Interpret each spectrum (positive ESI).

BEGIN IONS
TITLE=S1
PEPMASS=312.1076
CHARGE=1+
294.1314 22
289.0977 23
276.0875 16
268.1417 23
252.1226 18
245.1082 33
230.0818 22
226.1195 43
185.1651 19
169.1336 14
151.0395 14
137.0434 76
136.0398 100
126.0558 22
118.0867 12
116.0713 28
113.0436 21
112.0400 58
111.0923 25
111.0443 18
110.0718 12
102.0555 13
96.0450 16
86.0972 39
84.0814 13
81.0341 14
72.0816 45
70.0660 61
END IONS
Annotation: Ion formula probably C14H18NO7+. Retention time: 7.3 min.
Assigned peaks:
  70.0660 C4H8N+
  72.0816 C4H10N+
  81.0341 C5H5O+
  84.0814 C5H10N+
  86.0972 C5H12N+
  96.0450 C5H6NO+
  102.0555 C4H8NO2+
  111.0443 C6H7O2+
  112.0400 C5H6NO2+
  116.0713 C5H10NO2+
  118.0867 C5H12NO2+
  126.0558 C6H8NO2+
  136.0398 C7H6NO2+
  151.0395 C8H7O3+
  230.0818 C13H12NO3+ (CH6O4 lost)
  276.0875 C14H14NO5+ (2 H2O lost)

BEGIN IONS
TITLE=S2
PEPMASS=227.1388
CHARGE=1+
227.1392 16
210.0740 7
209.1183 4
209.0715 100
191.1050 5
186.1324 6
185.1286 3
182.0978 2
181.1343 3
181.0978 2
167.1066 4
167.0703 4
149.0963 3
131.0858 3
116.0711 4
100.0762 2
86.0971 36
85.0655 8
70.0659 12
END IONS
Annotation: Ion C11H19N2O3+, likely [M+H]+ of C11H18N2O3; structure open. Retention time: 7.3 min.

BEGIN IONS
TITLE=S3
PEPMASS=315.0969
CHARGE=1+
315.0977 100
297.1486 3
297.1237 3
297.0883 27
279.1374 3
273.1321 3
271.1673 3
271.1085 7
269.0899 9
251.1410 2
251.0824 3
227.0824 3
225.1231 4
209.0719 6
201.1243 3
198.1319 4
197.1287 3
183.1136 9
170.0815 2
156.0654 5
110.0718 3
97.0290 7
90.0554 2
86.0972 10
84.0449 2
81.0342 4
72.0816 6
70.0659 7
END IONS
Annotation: Ion formula probably C16H15N2O5+. Retention time: 7.3 min.
Assigned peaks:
  70.0659 C4H8N+
  81.0342 C5H5O+
  84.0449 C4H6NO+
  90.0554 C3H8NO2+
  97.0290 C5H5O2+
  156.0654 C7H10NO3+
  209.0719 C13H9N2O+
  227.0824 C13H11N2O2+ (C3H4O3 lost)
  251.0824 C15H11N2O2+ (CH2O2 + H2O lost)
  271.1085 C15H15N2O3+ (CO2 lost)
  297.0883 C16H13N2O4+ (H2O lost)
  315.0977 precursor

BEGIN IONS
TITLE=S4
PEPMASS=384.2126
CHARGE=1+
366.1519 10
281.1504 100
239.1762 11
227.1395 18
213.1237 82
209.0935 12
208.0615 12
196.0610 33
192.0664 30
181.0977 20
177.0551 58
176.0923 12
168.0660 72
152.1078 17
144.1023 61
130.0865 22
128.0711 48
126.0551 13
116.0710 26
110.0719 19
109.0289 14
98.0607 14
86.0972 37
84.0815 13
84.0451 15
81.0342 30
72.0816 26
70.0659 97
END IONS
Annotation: Ion C18H30N3O6+, likely [M+H]+ of C18H29N3O6; structure open. Retention time: 7.3 min.
Assigned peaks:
  70.0659 C4H8N+
  72.0816 C4H10N+
  81.0342 C5H5O+
  84.0451 C4H6NO+
  84.0815 C5H10N+
  86.0972 C5H12N+
  98.0607 C5H8NO+
  109.0289 C6H5O2+
  110.0719 C5H8N3+
  116.0710 C5H10NO2+
  126.0551 C6H8NO2+
  128.0711 C6H10NO2+
  130.0865 C6H12NO2+
  144.1023 C7H14NO2+
  152.1078 C9H14NO+
  168.0660 C8H10NO3+
  176.0923 C7H14NO4+
  177.0551 C10H9O3+
  181.0977 C9H13N2O2+
  192.0664 C10H10NO3+
  196.0610 C9H10NO4+
  208.0615 C10H10NO4+
  209.0935 C10H13N2O3+
  213.1237 C10H17N2O3+
  227.1395 C11H19N2O3+
  239.1762 C13H23N2O2+
  281.1504 C14H21N2O4+

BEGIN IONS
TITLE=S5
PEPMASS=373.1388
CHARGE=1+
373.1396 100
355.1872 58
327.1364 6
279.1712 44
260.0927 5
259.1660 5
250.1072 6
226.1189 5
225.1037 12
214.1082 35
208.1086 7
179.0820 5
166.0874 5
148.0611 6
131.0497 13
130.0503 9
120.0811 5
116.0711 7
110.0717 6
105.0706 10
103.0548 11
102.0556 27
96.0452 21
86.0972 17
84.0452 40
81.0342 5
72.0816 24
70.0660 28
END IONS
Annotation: Ion formula probably C17H22N2NaO6+. This ion alone may not settle the call. Retention time: 7.3 min.
Assigned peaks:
  70.0660 C4H8N+
  72.0816 C4H10N+
  81.0342 C5H5O+
  84.0452 C4H6NO+
  86.0972 C5H12N+
  96.0452 C5H6NO+
  102.0556 C4H8NO2+
  103.0548 C8H7+
  105.0706 C8H9+
  116.0711 C5H10NO2+
  120.0811 C8H10N+
  130.0503 C5H8NO3+
  131.0497 C9H7O+
  148.0611 C5H10NO4+
  166.0874 C9H12NO2+
  179.0820 C9H11N2O2+
  214.1082 C10H16NO4+
  225.1037 C14H13N2O+
  260.0927 C14H14NO4+
  373.1396 precursor

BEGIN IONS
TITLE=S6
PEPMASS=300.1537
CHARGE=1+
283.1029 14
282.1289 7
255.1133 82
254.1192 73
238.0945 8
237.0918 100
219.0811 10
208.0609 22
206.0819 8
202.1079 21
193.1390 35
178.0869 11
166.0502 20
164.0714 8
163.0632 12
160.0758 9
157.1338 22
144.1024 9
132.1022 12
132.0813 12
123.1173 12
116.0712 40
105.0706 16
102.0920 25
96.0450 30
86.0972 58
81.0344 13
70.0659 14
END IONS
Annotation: Low-mass fragments fit 144.1024 C7H14NO2+, 132.1022 C6H14NO2+, 132.0813 C9H10N+, 116.0712 C5H10NO2+, 105.0706 C8H9+, 102.0920 C5H12NO+, 96.0450 C5H6NO+, 86.0972 C5H12N+, 81.0344 C5H5O+, 70.0659 C4H8N+. Commonly read as 86.0972 (leucine or isoleucine immonium), though other structures fit. Formula: undetermined. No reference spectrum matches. Retention time: 7.3 min.

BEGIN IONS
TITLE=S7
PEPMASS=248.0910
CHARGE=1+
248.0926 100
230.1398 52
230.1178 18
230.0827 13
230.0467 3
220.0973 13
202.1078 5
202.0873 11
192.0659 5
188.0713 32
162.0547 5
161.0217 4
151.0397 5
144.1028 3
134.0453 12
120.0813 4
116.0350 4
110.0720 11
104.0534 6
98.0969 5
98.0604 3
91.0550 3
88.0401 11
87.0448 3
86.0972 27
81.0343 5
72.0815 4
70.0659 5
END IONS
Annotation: Ion formula probably C13H14NO4+. May be an in-source fragment. Retention time: 7.3 min.

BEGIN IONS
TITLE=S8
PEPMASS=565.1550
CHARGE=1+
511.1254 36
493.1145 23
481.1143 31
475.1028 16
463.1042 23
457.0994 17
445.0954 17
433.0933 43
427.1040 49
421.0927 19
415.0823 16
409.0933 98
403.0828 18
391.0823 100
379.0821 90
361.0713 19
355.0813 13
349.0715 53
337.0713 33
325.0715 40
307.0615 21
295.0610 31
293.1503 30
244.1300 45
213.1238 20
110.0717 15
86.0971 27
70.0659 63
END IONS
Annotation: Precursor loses 3 H2O to 511.1254. Low-mass fragments fit 110.0717 C5H8N3+, 86.0971 C5H12N+, 70.0659 C4H8N+. Commonly read as 110.0717 (histidine immonium), 86.0971 (leucine or isoleucine immonium), 70.0659 (proline immonium), though other structures fit. Formula: undetermined. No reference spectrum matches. Retention time: 7.3 min.

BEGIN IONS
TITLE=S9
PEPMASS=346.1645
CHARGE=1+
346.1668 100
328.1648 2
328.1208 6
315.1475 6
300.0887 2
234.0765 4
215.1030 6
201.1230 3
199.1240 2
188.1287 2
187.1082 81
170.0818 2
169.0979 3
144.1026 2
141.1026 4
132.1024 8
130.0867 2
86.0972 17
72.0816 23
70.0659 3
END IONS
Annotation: Low-mass fragments fit 132.1024 C6H14NO2+, 86.0972 C5H12N+, 72.0816 C4H10N+. Commonly read as 86.0972 (leucine or isoleucine immonium), though other structures fit. Formula: undetermined. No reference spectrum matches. Retention time: 7.3 min.

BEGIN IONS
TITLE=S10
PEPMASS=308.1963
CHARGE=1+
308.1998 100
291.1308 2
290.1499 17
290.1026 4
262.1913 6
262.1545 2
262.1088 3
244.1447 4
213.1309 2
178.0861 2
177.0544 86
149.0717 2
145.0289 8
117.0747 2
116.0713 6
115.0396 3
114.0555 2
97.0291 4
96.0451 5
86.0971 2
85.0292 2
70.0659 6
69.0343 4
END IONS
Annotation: Ion formula probably C16H26N3O3+. Retention time: 7.3 min.
Assigned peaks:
  69.0343 C4H5O+
  70.0659 C4H8N+
  96.0451 C5H6NO+
  97.0291 C5H5O2+
  116.0713 C5H10NO2+
  145.0289 C9H5O2+
  177.0544 C8H7N3O2+•
  244.1447 C14H18N3O+ (C2H8O2 lost)
  308.1998 precursor

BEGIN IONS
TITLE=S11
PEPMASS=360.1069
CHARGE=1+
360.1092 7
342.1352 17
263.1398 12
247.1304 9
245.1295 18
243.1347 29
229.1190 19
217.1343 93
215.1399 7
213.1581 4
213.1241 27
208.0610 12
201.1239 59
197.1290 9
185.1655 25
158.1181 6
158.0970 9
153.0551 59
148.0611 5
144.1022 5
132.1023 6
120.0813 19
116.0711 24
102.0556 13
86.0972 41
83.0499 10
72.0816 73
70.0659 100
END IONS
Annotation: Low-mass fragments fit 158.1181 C8H16NO2+, 158.0970 C11H12N+, 153.0551 C8H9O3+, 148.0611 C5H10NO4+, 132.1023 C6H14NO2+, 120.0813 C8H10N+, 116.0711 C5H10NO2+, 102.0556 C4H8NO2+, 86.0972 C5H12N+, 83.0499 C5H7O+, 72.0816 C4H10N+, 70.0659 C4H8N+. Commonly read as 120.0813 (phenylalanine immonium), 86.0972 (leucine or isoleucine immonium), 70.0659 (proline immonium), though other structures fit. Formula: undetermined. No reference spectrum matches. Retention time: 7.3 min.

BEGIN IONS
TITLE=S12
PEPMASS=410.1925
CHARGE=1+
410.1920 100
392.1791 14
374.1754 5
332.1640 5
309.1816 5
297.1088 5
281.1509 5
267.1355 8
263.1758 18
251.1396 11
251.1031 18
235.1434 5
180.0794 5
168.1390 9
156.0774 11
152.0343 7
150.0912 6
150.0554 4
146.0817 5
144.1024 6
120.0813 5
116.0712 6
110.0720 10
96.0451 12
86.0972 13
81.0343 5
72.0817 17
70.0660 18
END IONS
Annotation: Precursor loses C5H7NO3 to 281.1509. Ranked ion formulas (unconfirmed): C19H28N3O7+ (score 0.86, explains 86%); C20H24N7O3+ (score 0.08, explains 90%). Top candidate: [M+H]+ of C19H27N3O7. Assuming C19H28N3O7+: fragments: 309.1816 C16H25N2O4+, 297.1088 C13H17N2O6+, 281.1509 C14H21N2O4+, 267.1355 C13H19N2O4+, 263.1758 C15H23N2O2+, 251.1396 C13H19N2O3+, 251.1031 C12H15N2O4+, 168.1390 C10H18NO+, 156.0774 C6H10N3O2+, 152.0343 C7H6NO3+, 150.0912 C9H12NO+, 150.0554 C8H8NO2+, 146.0817 C6H12NO3+, 144.1024 C7H14NO2+, 120.0813 C8H10N+, 116.0712 C5H10NO2+, 110.0720 C5H8N3+, 96.0451 C5H6NO+, 86.0972 C5H12N+, 81.0343 C5H5O+, 72.0817 C4H10N+, 70.0660 C4H8N+. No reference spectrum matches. Retention time: 7.3 min.

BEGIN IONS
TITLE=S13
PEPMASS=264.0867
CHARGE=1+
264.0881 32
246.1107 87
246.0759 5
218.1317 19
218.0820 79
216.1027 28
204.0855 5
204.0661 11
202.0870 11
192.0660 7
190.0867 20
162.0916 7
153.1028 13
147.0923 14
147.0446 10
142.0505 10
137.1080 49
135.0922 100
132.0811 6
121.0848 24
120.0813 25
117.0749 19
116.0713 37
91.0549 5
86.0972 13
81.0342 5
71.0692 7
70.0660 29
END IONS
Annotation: Ion formula probably C13H14NO5+. This scan alone may not settle the call. Retention time: 7.3 min.

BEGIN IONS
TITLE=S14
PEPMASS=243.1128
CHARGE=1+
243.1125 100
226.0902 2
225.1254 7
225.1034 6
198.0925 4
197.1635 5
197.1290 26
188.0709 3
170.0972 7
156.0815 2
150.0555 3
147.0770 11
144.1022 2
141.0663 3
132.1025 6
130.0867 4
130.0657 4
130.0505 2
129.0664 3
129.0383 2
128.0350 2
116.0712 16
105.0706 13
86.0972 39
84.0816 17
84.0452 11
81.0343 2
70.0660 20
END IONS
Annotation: Composition C14H15N2O2+; not identified further. Retention time: 7.4 min.

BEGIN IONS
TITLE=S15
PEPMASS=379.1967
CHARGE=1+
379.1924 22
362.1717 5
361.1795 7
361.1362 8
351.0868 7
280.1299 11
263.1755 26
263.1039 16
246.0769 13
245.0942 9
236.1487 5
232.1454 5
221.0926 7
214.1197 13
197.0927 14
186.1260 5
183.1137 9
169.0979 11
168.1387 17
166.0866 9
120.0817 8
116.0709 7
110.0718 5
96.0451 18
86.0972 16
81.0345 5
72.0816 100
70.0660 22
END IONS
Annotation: Low-mass fragments fit 169.0979 C8H13N2O2+, 120.0817 C8H10N+, 116.0709 C5H10NO2+, 110.0718 C5H8N3+, 96.0451 C5H6NO+, 86.0972 C5H12N+, 81.0345 C5H5O+, 72.0816 C4H10N+, 70.0660 C4H8N+. Commonly read as 86.0972 (leucine or isoleucine immonium), 70.0660 (proline immonium), though other structures fit. Ranked ion formulas (unconfirmed): C18H27N4O5+ (score 0.45, explains 86%). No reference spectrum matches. Retention time: 7.4 min.

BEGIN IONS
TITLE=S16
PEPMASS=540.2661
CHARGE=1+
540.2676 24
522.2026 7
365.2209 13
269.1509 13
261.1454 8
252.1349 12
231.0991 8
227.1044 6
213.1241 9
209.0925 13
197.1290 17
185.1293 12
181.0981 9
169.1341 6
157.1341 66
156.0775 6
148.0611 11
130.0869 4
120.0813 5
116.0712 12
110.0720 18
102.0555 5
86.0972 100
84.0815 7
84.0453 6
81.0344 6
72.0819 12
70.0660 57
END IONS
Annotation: Ion C24H38N5O9+, likely [M+H]+ of C24H37N5O9; structure open. Retention time: 7.4 min.
Assigned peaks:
  70.0660 C4H8N+
  72.0819 C4H10N+
  81.0344 C5H5O+
  84.0453 C4H6NO+
  84.0815 C5H10N+
  86.0972 C5H12N+
  102.0555 C4H8NO2+
  110.0720 C5H8N3+
  116.0712 C5H10NO2+
  120.0813 C8H10N+
  130.0869 C6H12NO2+
  148.0611 C5H10NO4+
  156.0775 C6H10N3O2+
  157.1341 C8H17N2O+
  169.1341 C9H17N2O+
  181.0981 C9H13N2O2+
  185.1293 C9H17N2O2+
  197.1290 C10H17N2O2+
  209.0925 C10H13N2O3+
  213.1241 C10H17N2O3+
  227.1044 C10H15N2O4+
  231.0991 C9H15N2O5+
  252.1349 C12H18N3O3+
  261.1454 C11H21N2O5+
  269.1509 C13H21N2O4+
  365.2209 C18H29N4O4+
  540.2676 precursor

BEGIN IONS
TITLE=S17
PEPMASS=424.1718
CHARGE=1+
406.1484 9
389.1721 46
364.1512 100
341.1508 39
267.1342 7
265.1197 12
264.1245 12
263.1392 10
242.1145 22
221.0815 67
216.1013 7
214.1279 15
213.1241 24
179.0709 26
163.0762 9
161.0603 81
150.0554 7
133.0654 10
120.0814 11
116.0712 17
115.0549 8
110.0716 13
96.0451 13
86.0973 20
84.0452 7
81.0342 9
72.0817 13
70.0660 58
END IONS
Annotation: Precursor loses C2H4O2 to 364.1512. Ranked ion formulas (unconfirmed): C19H26N3O8+ (score 0.52, explains 90%). Top candidate: [M+H]+ of C19H25N3O8. Assuming C19H26N3O8+: fragment formulas: 364.1512 C17H22N3O6+, 267.1342 C13H19N2O4+, 265.1197 C13H17N2O4+, 264.1245 C14H18NO4+, 263.1392 C14H19N2O3+, 242.1145 C10H16N3O4+, 221.0815 C12H13O4+, 213.1241 C10H17N2O3+, 179.0709 C10H11O3+, 163.0762 C10H11O2+, 161.0603 C10H9O2+, 150.0554 C8H8NO2+, 133.0654 C9H9O+, 120.0814 C8H10N+, 116.0712 C5H10NO2+, 115.0549 C9H7+, 110.0716 C5H8N3+, 96.0451 C5H6NO+, 86.0973 C5H12N+, 84.0452 C4H6NO+, 81.0342 C5H5O+, 72.0817 C4H10N+, 70.0660 C4H8N+. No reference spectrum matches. Retention time: 7.4 min.

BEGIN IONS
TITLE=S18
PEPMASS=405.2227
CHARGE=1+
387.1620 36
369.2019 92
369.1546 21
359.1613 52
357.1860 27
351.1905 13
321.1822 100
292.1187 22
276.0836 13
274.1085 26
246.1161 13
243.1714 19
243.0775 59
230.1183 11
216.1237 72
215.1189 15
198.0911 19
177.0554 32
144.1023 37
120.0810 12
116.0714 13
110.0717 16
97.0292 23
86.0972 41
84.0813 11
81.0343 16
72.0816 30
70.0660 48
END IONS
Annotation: Precursor loses C6H10O5 to 243.1714. Low-mass fragments fit 144.1023 C7H14NO2+, 120.0810 C8H10N+, 116.0714 C5H10NO2+, 110.0717 C5H8N3+, 97.0292 C5H5O2+, 86.0972 C5H12N+, 84.0813 C5H10N+, 81.0343 C5H5O+, 72.0816 C4H10N+, 70.0660 C4H8N+. Commonly read as 110.0717 (histidine immonium), 86.0972 (leucine or isoleucine immonium), 70.0660 (proline immonium), though other structures fit. Formula: undetermined. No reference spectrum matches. Retention time: 7.4 min.

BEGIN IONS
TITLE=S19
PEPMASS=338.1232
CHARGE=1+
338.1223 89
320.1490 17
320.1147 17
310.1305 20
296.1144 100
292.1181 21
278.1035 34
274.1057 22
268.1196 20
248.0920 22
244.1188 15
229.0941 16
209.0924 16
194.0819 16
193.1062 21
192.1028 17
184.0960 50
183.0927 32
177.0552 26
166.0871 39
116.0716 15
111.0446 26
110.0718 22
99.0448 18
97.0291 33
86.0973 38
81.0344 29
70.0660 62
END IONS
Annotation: Precursor loses CO to 310.1305, C2H2O to 296.1144, CH2O2 to 292.1181, C2H4O2 to 278.1035. Low-mass fragments fit 116.0716 C5H10NO2+, 111.0446 C6H7O2+, 110.0718 C5H8N3+, 99.0448 C5H7O2+, 97.0291 C5H5O2+, 86.0973 C5H12N+, 81.0344 C5H5O+, 70.0660 C4H8N+. Commonly read as 110.0718 (histidine immonium), 86.0973 (leucine or isoleucine immonium), 70.0660 (proline immonium), though other structures fit. Formula: undetermined. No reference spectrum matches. Retention time: 7.4 min.

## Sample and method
Source given for the study: cereal vinegar sediment (food)
Acquired on: Q Exactive HF-X
Method: positive mode, HSS T3, Q Exactive HF-X
Material: cereal vinegar sediment
Extract: 80% methanol
Title: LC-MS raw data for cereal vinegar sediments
Keywords: cereal vinegar sediment, LC-MS
MassIVE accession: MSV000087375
